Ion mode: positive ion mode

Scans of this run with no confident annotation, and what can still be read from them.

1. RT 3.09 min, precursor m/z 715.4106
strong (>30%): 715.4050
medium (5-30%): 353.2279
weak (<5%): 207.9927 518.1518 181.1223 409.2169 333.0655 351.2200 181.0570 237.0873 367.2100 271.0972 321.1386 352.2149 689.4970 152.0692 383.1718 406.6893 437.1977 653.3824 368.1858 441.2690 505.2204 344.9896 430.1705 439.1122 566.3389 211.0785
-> Ion formula probably C31H64NaO16+. This ion alone may not settle the call.

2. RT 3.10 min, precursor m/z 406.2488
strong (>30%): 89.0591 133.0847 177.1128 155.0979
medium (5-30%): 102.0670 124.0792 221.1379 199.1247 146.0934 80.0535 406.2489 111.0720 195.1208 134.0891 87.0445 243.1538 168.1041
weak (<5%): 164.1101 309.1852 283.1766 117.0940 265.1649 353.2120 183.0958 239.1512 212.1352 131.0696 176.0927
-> Low-mass fragments fit 89.0591 C4H9O2+, 87.0445 C4H7O2+. Formula: undetermined. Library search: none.

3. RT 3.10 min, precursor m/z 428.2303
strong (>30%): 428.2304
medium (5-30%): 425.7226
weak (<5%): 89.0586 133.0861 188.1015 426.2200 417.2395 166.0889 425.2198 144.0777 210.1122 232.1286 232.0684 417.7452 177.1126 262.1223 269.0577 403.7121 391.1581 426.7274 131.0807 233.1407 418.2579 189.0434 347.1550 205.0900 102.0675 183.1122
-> Low-mass fragments fit 133.0861 C6H13O3+, 131.0807 C5H11N2O2+. Formula: undetermined. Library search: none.

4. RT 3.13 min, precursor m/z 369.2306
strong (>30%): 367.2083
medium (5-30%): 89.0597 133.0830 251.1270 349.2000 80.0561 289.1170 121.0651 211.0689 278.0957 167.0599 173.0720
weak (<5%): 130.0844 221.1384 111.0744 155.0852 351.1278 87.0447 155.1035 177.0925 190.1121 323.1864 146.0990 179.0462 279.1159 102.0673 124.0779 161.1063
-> Low-mass fragments fit 121.0651 C8H9O+, 89.0597 C4H9O2+. Formula: undetermined. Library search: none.

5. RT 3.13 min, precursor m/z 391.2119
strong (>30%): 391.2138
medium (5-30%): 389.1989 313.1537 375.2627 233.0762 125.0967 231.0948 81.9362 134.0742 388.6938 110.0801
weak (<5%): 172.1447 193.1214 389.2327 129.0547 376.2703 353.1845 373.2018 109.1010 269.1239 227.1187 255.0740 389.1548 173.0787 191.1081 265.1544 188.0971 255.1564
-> Losses from the precursor: H2O to 373.2018. Low-mass fragments fit 129.0547 C6H9O3+, 109.1010 C8H13+. Formula: undetermined. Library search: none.

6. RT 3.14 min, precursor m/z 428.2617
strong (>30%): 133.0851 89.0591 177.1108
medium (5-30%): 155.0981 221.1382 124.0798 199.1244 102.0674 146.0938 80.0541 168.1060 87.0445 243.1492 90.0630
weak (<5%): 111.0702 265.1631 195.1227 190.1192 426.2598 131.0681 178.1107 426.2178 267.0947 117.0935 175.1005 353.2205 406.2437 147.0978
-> Low-mass fragments fit 89.0591 C4H9O2+, 87.0445 C4H7O2+. Formula: undetermined. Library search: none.

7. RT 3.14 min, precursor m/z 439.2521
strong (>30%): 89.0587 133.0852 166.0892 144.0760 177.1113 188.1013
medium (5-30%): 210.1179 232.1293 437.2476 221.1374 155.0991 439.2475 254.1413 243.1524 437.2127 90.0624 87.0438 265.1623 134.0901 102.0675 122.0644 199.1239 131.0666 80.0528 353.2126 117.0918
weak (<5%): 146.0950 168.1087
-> Low-mass fragments fit 144.0760 C5H10N3O2+, 87.0438 C4H7O2+. Formula: undetermined. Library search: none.

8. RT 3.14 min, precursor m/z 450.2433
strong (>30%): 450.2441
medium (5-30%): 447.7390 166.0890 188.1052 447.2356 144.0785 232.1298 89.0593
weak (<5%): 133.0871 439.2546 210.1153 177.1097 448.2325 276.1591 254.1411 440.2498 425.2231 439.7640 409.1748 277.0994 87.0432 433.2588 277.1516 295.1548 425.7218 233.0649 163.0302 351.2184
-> Low-mass fragments fit 89.0593 C4H9O2+, 87.0432 C4H7O2+. Formula: undetermined. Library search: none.

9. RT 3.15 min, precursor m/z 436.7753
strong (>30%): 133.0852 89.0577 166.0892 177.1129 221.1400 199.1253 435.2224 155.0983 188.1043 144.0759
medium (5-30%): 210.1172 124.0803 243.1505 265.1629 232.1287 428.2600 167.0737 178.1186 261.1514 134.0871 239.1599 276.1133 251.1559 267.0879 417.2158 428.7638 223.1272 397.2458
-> Low-mass fragments fit 144.0759 C5H10N3O2+. Formula: undetermined. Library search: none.

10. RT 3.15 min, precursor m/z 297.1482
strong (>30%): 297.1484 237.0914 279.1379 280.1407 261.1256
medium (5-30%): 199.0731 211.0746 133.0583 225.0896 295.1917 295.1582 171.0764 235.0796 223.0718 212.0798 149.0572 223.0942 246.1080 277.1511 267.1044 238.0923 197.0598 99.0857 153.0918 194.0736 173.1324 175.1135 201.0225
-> Ion formula C19H21O3+; adduct and structure open.

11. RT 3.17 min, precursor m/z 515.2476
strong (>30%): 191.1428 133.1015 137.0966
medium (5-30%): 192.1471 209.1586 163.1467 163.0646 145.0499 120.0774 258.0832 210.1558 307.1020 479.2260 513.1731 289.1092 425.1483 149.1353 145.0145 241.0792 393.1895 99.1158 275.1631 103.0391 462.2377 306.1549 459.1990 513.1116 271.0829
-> Ion formula probably C25H39O11+. Class: Fatty Acyls.
Peak assignments: 479.2260 C25H35O9+ (loss of 2 H2O); 393.1895 C21H29O7+; 307.1020 C12H19O9+; 275.1631 C17H23O3+; 191.1428 C13H19O+; 145.0499 C6H9O4+; 137.0966 C9H13O+; 133.1015 C10H13+; 103.0391 C4H7O3+; 99.1158 C7H15+

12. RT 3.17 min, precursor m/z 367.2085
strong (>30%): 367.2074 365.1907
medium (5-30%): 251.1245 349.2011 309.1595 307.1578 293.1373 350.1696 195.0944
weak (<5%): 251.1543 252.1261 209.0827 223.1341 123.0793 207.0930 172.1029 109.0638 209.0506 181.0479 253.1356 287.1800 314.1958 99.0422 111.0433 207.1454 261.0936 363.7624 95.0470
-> Ion formula probably C18H32NaO6+. This scan alone may not settle the call.

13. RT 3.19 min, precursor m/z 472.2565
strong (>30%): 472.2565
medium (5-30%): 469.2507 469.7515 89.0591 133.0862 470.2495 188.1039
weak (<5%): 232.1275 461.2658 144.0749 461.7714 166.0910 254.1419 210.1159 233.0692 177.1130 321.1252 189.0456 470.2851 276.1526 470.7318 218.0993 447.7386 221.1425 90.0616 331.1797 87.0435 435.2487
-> Low-mass fragments fit 133.0862 C6H13O3+, 89.0591 C4H9O2+, 87.0435 C4H7O2+. Formula: undetermined. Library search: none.

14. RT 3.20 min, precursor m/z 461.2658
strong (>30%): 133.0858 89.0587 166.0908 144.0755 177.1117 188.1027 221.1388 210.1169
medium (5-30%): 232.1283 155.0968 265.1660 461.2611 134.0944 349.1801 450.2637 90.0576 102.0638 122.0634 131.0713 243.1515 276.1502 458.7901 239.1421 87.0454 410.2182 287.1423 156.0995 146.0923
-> Low-mass fragments fit 146.0923 C5H12N3O2+, 133.0858 C6H13O3+. Formula: undetermined. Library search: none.

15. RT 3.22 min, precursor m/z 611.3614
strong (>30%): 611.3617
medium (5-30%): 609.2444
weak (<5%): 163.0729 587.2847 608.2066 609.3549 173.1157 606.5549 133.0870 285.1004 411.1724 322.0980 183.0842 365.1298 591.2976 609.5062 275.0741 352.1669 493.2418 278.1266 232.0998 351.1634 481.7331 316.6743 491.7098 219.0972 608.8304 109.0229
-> Ion formula probably C27H56NaO13+. This ion alone may not settle the call.

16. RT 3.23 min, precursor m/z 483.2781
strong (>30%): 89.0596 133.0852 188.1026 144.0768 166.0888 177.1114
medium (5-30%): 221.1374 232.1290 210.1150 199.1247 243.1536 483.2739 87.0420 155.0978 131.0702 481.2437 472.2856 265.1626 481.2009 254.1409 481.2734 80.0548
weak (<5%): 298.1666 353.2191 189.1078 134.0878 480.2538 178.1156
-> Low-mass fragments fit 131.0702 C6H11O3+, 89.0596 C4H9O2+. Formula: undetermined. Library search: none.

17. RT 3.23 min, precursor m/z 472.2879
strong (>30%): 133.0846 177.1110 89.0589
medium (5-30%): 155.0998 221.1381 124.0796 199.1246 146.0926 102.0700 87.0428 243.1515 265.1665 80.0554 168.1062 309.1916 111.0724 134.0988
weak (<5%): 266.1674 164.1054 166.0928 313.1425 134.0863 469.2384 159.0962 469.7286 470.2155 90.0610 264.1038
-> Ion formula probably C24H42NO8+. This scan alone may not settle the call.

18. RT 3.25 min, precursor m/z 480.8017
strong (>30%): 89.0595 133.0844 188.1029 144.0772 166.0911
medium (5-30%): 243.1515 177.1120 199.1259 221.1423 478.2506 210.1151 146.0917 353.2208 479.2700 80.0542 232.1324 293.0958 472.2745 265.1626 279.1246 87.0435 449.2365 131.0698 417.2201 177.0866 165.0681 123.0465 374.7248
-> Low-mass fragments fit 146.0917 C5H12N3O2+, 89.0595 C4H9O2+, 87.0435 C4H7O2+. Formula: undetermined. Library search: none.

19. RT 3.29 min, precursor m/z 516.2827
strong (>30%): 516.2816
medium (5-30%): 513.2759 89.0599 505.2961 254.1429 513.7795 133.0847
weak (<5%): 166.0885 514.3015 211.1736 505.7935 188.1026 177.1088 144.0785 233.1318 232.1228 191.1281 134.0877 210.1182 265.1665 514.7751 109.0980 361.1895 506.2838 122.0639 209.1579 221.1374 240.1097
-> Ion formula probably C22H46NO10S+. This scan alone may not settle the call.
